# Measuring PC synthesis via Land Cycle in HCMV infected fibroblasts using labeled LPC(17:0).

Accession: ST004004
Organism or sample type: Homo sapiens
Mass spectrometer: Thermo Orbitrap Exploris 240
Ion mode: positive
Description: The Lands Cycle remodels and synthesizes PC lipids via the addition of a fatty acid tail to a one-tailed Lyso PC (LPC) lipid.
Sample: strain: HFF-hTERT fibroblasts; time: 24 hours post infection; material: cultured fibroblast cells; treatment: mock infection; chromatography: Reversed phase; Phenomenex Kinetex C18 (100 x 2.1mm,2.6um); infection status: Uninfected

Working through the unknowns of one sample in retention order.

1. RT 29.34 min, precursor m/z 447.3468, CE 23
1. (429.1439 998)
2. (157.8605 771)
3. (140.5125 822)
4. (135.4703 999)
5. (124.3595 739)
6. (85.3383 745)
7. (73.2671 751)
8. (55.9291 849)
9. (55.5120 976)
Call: Best ion formula, uncertain: C28H47O4+. Much of the strong signal is not assigned to this ion.

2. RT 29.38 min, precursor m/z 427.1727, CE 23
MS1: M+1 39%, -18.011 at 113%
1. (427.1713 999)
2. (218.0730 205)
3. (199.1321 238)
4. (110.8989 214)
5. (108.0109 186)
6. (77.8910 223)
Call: Best ion formula, uncertain: C22H28NaO7+. Another ion of the same compound would help confirm this.

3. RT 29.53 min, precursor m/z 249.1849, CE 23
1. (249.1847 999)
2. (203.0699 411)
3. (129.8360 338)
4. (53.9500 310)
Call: Best ion formula, uncertain: C16H25O2+. Much of the strong signal is not assigned to this ion.

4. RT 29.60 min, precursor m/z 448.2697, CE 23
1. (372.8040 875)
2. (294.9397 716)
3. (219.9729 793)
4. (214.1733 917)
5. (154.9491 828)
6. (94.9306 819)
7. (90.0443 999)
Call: Best ion formula, uncertain: C25H38NO6+. Another ion of the same compound would help confirm this. Much of the strong signal is not assigned to this ion. The spectrum may be mixed.

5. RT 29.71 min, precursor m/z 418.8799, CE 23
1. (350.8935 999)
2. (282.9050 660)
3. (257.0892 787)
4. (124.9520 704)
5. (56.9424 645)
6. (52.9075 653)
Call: Likely inorganic or metal-containing ion. The spectrum may be mixed.

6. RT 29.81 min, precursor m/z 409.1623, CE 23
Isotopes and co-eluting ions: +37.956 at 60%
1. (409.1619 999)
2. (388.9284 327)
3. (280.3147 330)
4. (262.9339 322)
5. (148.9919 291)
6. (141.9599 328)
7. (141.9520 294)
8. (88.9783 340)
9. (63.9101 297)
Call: Best ion formula, uncertain: C22H26NaO6+. Another ion of the same compound would help confirm this. Much of the strong signal is not assigned to this ion.

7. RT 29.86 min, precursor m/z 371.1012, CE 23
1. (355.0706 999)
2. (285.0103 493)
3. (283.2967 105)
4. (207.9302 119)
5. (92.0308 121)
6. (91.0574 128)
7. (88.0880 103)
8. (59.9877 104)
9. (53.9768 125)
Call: Likely siloxane background ion. A better scan would help confirm this.
